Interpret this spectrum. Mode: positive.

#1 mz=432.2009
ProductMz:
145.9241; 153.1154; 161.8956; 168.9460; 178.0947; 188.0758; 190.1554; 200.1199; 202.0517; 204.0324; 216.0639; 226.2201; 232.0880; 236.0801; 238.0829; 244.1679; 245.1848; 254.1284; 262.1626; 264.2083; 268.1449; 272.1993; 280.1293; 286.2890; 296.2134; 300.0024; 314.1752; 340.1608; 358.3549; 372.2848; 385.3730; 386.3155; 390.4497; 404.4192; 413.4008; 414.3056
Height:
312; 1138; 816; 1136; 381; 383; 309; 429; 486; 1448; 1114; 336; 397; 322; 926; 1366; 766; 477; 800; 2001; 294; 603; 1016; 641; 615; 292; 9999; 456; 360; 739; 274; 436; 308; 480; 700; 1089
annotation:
-; -; -; -; -; -; -; -; -; -; -; -; -; -; -; -; -; -; -; -; -; -; -; -; -; -; C19H24NO3+; -; -; -; -; -; -; -; -; -
What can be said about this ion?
Best ion formula, uncertain: C23H30NO7+. Confidence 0.57. Elutes at 84.4 min. CE 35.

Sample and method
Listed for the study as a whole: Petroselinum crispum, blank sample
Acquired on: LTQ-FT (Thermo Fisher Scientific)
Sample metadata: tissue: root; treatment: cultivation shelf grown; organism: Petroselinum crispum; cultivar: Paramount
Title: LC-MS analysis of parsley
